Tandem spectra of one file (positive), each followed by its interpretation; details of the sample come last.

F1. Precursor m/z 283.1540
30-100%: m/z 107.086 [C8H11+]; 125.096 [C8H13O+]; 149.060 [C9H9O2+]; 181.122 [C11H17O2+]; 223.133 [C13H19O3+ (loss of C2H4O2)]
5-30%: m/z 83.086 [C6H11+]; 85.029 [C4H5O2+]; 139.075 [C8H11O2+]; 139.112 [C9H15O+]; 141.055 [C7H9O3+]; 145.101; 165.091 [C10H13O2+]; 187.112 [C13H15O+ (loss of C2H8O4)]; 205.122 [C13H17O2+ (loss of C2H6O3)]
0-5%: m/z 79.055; 81.070; 83.050 [C5H7O+]; 95.086; 97.029; 99.044; 105.070; 109.065; 119.086; 121.101 [C9H13+]; 123.081; 125.060; 135.080; 135.117; 137.096; 153.127; 163.112; 167.070; 191.107; 209.081; 233.117; 283.153 [precursor]
Ion C15H23O5+, likely [M+H]+ of C15H22O5; structure open. tR 7.9 min.

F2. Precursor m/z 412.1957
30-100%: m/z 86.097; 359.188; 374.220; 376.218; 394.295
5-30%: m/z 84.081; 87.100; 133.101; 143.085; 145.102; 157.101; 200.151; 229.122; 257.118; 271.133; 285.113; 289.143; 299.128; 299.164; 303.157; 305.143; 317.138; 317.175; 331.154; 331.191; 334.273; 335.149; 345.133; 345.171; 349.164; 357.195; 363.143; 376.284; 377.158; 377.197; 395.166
Tentative composition C20H30NO8+. This scan alone may not settle the call. Some main peaks are unassigned, so the spectrum may be mixed. tR 7.6 min.

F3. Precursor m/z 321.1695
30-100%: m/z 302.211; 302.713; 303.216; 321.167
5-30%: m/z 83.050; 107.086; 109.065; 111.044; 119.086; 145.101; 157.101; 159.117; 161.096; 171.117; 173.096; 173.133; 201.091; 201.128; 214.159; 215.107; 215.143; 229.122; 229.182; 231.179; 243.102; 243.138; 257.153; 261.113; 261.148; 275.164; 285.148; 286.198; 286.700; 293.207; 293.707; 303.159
Ion formula C18H25O5+; adduct and structure open. This scan alone may not settle the call. Some main peaks are unassigned, so the spectrum may be mixed. tR 7.7 min.

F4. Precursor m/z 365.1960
30-100%: m/z 81.070 [C6H9+]; 107.086 [C8H11+]; 119.086 [C9H11+]; 131.086 [C10H11+]; 145.101; 157.101 [C12H13+]; 159.080 [C11H11O+]; 159.117 [C12H15+]; 171.117 [C13H15+]; 173.097 [C12H13O+]; 173.133 [C13H17+]; 185.096 [C13H13O+]; 185.132 [C14H17+]; 187.112 [C13H15O+]; 199.112 [C14H15O+]; 213.128 [C15H17O+]; 217.122 [C14H17O2+]; 227.107; 241.122; 245.117; 255.138 [C17H19O2+]; 259.133 [C16H19O3+]; 259.169 [C17H23O2+]; 269.153; 283.169 [C19H23O2+ (loss of CH6O4)]; 287.128 [C17H19O4+ (loss of C3H10O2)]; 287.164 [C18H23O3+ (loss of C2H6O3)]; 301.144 [C18H21O4+ (loss of C2H8O2)]; 301.180 [C19H25O3+ (loss of CH2O2 + H2O)]; 305.138 [C17H21O5+ (loss of C3H8O)]; 305.175 [C18H25O4+ (loss of C2H4O2)]; 319.154; 329.175 [C20H25O4+ (loss of 2 H2O)]; 347.149; 347.186 [C20H27O5+ (loss of H2O)]; 365.196 [precursor]
Ion C20H29O6+, likely [M+H]+ of C20H28O6; structure open. tR 7.7 min.

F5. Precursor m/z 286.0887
30-100%: m/z 194.050 [C7H8N5S+ (loss of C4H9Cl)]; 250.112 [C11H16N5S+ (loss of HCl)]
5-30%: m/z 182.050 [C6H8N5S+]
0-5%: m/z 165.023; 231.070; 237.112; 245.177; 248.097; 251.128; 259.174; 269.139
Ion C11H17ClN5S+, likely [M+H]+ of C11H16ClN5S; structure open. tR 7.7 min.

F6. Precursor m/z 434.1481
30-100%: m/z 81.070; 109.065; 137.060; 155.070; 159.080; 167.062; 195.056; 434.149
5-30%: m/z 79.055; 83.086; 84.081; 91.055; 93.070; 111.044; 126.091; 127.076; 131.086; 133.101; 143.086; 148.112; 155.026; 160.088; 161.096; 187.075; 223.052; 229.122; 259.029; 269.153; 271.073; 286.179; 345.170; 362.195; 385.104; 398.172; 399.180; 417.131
Formula candidates: C18H28NO9S+ (89% of fragment height); C21H25ClN3O5+ (91% of fragment height). If C18H28NO9S+: assigned ions: 259.029 C10H11O6S+, 187.075 C12H11O2+, 161.096 C11H13O+, 159.080 C11H11O+, 155.070 C8H11O3+, 148.112 C10H14N+, 143.086 C11H11+, 137.060 C8H9O2+, 133.101 C10H13+, 131.086 C10H11+, 127.076 C7H11O2+, 126.091 C7H12NO+, 111.044 C6H7O2+, 109.065 C7H9O+, 93.070 C7H9+, 91.055 C7H7+, 84.081 C5H10N+, 83.086 C6H11+, 81.070 C6H9+, 79.055 C6H7+. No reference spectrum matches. tR 7.8 min.

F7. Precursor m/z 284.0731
30-100%: m/z 182.050 [C6H8N5S+]; 231.070; 248.096 [C11H14N5S+ (loss of HCl)]; 284.073 [precursor]
5-30%: m/z 137.060; 147.038; 151.075; 175.034 [C9H7N2S+]; 194.049; 203.028 [C7H10ClN3S+•]; 205.055 [C9H9N4S+ (loss of C2H6ClN)]; 221.153; 235.055; 249.149; 252.131; 267.159
0-5%: m/z 75.000 [C3H4Cl+]; 93.070 [C7H9+]; 97.065; 107.086 [C8H11+]; 109.065; 121.101; 165.054; 174.100; 175.098 [C9H11N4+]; 188.105; 189.049 [C10H9N2S+ (loss of CH6ClN3)]; 192.110; 206.126; 207.101; 221.039; 231.138; 235.133; 248.128; 249.112; 267.122
Ion C11H15ClN5S+, likely [M+H]+ of C11H14ClN5S; structure open. tR 7.7 min.

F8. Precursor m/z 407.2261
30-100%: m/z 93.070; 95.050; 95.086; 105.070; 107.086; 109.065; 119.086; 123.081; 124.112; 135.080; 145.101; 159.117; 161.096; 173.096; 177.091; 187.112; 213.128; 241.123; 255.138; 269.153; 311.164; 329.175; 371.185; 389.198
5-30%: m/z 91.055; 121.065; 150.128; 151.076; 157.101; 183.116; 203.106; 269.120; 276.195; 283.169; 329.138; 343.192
Tentative composition C22H32NO6+. The selected precursor is its M+1 isotope peak. tR 7.9 min.

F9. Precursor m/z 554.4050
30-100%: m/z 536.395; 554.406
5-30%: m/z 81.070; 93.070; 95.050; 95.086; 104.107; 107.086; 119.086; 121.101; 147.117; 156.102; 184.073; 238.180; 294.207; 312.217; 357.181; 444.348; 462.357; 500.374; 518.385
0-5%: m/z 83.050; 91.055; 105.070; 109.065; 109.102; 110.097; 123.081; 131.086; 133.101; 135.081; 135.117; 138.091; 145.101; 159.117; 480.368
Precursor loses H2O to 536.395, 2 H2O to 518.385, 3 H2O to 500.374. Fragments with one fitting formula: 159.117 C12H15+, 156.102 C8H14NO2+, 147.117 C11H15+, 138.091 C8H12NO+, 135.117 C10H15+, 135.081 C9H11O+, 131.086 C10H11+, 123.081 C8H11O+, 121.101 C9H13+, 119.086 C9H11+, 110.097 C7H12N+, 109.102 C8H13+, 109.065 C7H9O+, 107.086 C8H11+, 105.070 C8H9+, 104.107 C5H14NO+, 95.086 C7H11+, 95.050 C6H7O+, 93.070 C7H9+, 91.055 C7H7+, 83.050 C5H7O+, 81.070 C6H9+. Often a marker: 104.107 (choline); isomers are possible. No formula scored well. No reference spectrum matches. tR 7.8 min.

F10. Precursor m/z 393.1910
30-100%: m/z 93.071 [C7H9+]; 95.086 [C7H11+]; 105.070 [C8H9+]; 107.086 [C8H11+]; 109.065 [C7H9O+]; 119.086 [C9H11+]; 145.101; 151.075 [C9H11O2+]; 157.101 [C12H13+]; 161.096 [C11H13O+]; 171.117 [C13H15+]; 173.096 [C12H13O+]; 185.096 [C13H13O+]; 199.112 [C14H15O+]; 213.128 [C15H17O+]; 227.107 [C15H15O2+]; 241.123 [C16H17O2+]; 255.137; 269.154 [C18H21O2+]; 283.133 [C18H19O3+]; 297.149 [C19H21O3+ (loss of C2H8O4)]; 301.144 [C18H21O4+ (loss of C3H8O3)]; 315.159 [C19H23O4+ (loss of C2H6O3)]; 329.174; 343.154 [C20H23O5+ (loss of CH6O2)]; 347.185 [C20H27O5+ (loss of CH2O2)]; 357.169; 358.172; 361.165 [C20H25O6+ (loss of CH4O)]; 375.179; 393.193 [precursor]
5-30%: m/z 131.086 [C10H11+]; 147.081 [C10H11O+]; 201.091 [C13H13O2+]; 211.112 [C15H15O+]; 376.184
Ion C21H29O7+, likely [M+H]+ of C21H28O7; structure open. tR 7.7 min.

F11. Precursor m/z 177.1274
30-100%: m/z 177.127 [precursor]
5-30%: m/z 131.086 [C10H11+ (loss of C2H6O)]; 159.081; 159.117 [C12H15+ (loss of H2O)]
0-5%: m/z 83.049 [C5H7O+ (loss of C7H10)]; 91.054 [C7H7+ (loss of C5H10O)]; 93.069 [C7H9+ (loss of C5H8O)]; 105.070 [C8H9+ (loss of C4H8O)]; 107.086 [C8H11+ (loss of C4H6O)]; 117.070 [C9H9+ (loss of C3H8O)]; 119.086 [C9H11+ (loss of C3H6O)]; 121.065 [C8H9O+ (loss of C4H8)]; 121.101 [C9H13+ (loss of C3H4O)]; 133.101 [C10H13+ (loss of C2H4O)]; 135.081 [C9H11O+ (loss of C3H6)]; 135.117 [C10H15+ (loss of C2H2O)]; 144.093; 149.024; 149.096 [C10H13O+ (loss of C2H4)]; 149.132
Ion formula C12H17O+; adduct and structure open. tR 7.9 min.

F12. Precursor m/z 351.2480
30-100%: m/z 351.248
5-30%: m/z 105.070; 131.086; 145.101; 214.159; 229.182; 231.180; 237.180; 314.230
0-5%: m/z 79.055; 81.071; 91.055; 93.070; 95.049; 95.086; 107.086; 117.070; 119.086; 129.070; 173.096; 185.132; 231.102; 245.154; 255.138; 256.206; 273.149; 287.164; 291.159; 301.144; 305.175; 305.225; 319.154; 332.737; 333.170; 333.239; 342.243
Precursor loses H2O to 333.239. Fragments with one fitting formula: 131.086 C10H11+, 129.070 C10H9+, 119.086 C9H11+, 117.070 C9H9+, 107.086 C8H11+, 105.070 C8H9+, 95.086 C7H11+, 95.049 C6H7O+, 93.070 C7H9+, 91.055 C7H7+, 81.071 C6H9+, 79.055 C6H7+. Often a marker: 91.055 (benzyl or tropylium); isomers are possible. No formula scored well. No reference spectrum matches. tR 8.0 min.

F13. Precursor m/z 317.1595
30-100%: m/z 141.055 [C7H9O3+]; 159.065 [C7H11O4+]; 187.060 [C8H11O5+]; 243.122 [C12H19O5+ (loss of C3H6O2)]
5-30%: m/z 93.070 [C7H9+]; 95.086 [C7H11+]; 97.065 [C6H9O+]; 99.044 [C5H7O2+]; 104.107; 109.102 [C8H13+]; 123.044 [C7H7O2+]; 137.060 [C8H9O2+]; 137.096 [C9H13O+]; 139.076 [C8H11O2+]; 155.070 [C8H11O3+]; 155.106 [C9H15O2+]; 156.110; 157.101 [C12H13+]; 159.117 [C12H15+]; 165.055 [C9H9O3+]; 183.065 [C9H11O4+]; 184.073; 195.138 [C12H19O2+]; 197.117 [C11H17O3+]; 197.133; 201.127 [C14H17O+]; 213.148 [C12H21O3+]; 225.112 [C12H17O4+ (loss of C3H8O3)]; 239.126; 257.137; 285.132; 299.163
0-5%: m/z 197.081 [C10H13O4+]; 215.143; 227.163; 253.140
Ion C15H25O7+, likely [M+H]+ of C15H24O7; structure open. tR 7.7 min.

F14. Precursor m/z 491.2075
30-100%: m/z 86.097 [C5H12N+]; 185.129 [C9H17N2O2+]; 217.155 [C10H21N2O3+]; 491.206 [precursor]
5-30%: m/z 117.139 [C6H17N2+]; 129.070 [C10H9+]; 143.086 [C11H11+]; 154.086 [C8H12NO2+]; 165.046 [C10H10Cl+]; 179.062 [C11H12Cl+]; 186.113 [C9H16NO3+]; 203.106 [C13H15O2+]; 360.149; 391.192 [C19H33Cl2N2O2+]; 459.181; 473.338
0-5%: m/z 79.055; 81.070; 84.081 [C5H10N+]; 95.050; 95.086; 105.070; 107.086; 109.065; 119.086; 128.062; 143.026; 145.102; 146.976; 161.096; 163.076; 171.080; 173.097; 185.036; 306.103; 384.290
Tentative composition C23H37Cl2N2O5+. tR 7.6 min.

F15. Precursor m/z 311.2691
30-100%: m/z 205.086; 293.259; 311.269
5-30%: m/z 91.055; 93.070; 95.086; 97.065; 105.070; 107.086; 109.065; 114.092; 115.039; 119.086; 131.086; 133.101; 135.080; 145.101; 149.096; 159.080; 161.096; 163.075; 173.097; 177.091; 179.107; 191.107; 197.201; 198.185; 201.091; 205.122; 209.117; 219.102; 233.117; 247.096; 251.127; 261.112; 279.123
Ion formula C18H35N2O2+; adduct and structure open. This scan alone may not settle the call. tR 7.8 min.

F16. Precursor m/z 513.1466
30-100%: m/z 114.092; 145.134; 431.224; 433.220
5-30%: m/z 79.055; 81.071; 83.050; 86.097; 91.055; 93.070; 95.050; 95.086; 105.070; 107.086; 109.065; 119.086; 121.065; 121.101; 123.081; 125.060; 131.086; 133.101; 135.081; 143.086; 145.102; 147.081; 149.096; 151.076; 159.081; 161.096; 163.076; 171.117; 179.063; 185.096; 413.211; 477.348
Fragments with one fitting formula: 171.117 C13H15+, 149.096 C10H13O+, 147.081 C10H11O+, 145.134 C7H17N2O+, 143.086 C11H11+, 135.081 C9H11O+, 131.086 C10H11+, 125.060 C7H9O2+, 123.081 C8H11O+, 121.101 C9H13+, 121.065 C8H9O+, 119.086 C9H11+, 114.092 C6H12NO+, 109.065 C7H9O+, 107.086 C8H11+, 105.070 C8H9+, 95.086 C7H11+, 95.050 C6H7O+, 93.070 C7H9+, 91.055 C7H7+, 86.097 C5H12N+, 83.050 C5H7O+, 81.071 C6H9+. Often a marker: 86.097 (leucine or isoleucine immonium); isomers are possible. No formula scored well. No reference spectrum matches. tR 7.9 min.

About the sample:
Source given for the study: environmental samples
Acquired on: Q Exactive
Preparation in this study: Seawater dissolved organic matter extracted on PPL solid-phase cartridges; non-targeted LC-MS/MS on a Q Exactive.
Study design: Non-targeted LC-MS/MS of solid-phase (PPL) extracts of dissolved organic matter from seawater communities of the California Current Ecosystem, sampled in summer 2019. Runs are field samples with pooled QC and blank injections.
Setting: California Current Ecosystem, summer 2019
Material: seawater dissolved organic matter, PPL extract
Extract: PPL solid-phase extraction
Title: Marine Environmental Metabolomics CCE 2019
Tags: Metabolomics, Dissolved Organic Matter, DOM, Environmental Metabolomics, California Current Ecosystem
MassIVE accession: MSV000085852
